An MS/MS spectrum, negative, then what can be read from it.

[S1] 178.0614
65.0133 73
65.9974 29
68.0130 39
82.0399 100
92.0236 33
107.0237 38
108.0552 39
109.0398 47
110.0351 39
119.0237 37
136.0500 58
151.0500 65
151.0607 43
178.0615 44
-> C8H8N3O2-; most likely C8H9N3O2 as [M-H]-. No structure assigned. A better scan would help confirm this. Eluted at 8.2 min.
Peak assignments: 65.0133 = C3HN2-; 65.9974 = C3NO-; 68.0130 = C3H2NO-; 82.0399 = C3H4N3- (loss of C5H4O2); 107.0237 = C5H3N2O- (loss of C3H5NO); 109.0398 = C5H5N2O- (loss of C3H3NO); 110.0351 = C4H4N3O- (loss of C4H4O); 151.0500 = C7H7N2O2- (loss of HCN); 178.0615 = C8H8N3O2- (precursor)

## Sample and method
Sample origin: Homo sapiens
Instrument: Thermo Q Exactive HF hybrid Orbitrap
Preparation in this study: Stool homogenized in methanol with deuterated SCFA internal standards, derivatized, reversed-phase C18 (BEH, 1.7 um) LC, Q Exactive HF negative mode targeted PRM, quantified against a null-matrix standard curve.
Study design: Targeted LC-MS/MS of short chain fatty acids in stool from children at high risk of peanut allergy. Stool was sampled in infancy and again in mid-childhood, and children were grouped by whether they developed peanut allergy by mid-childhood.
Material: stool
Clinical group: peanut allergy
Method: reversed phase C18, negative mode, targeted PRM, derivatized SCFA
Time: mid-childhood
Study: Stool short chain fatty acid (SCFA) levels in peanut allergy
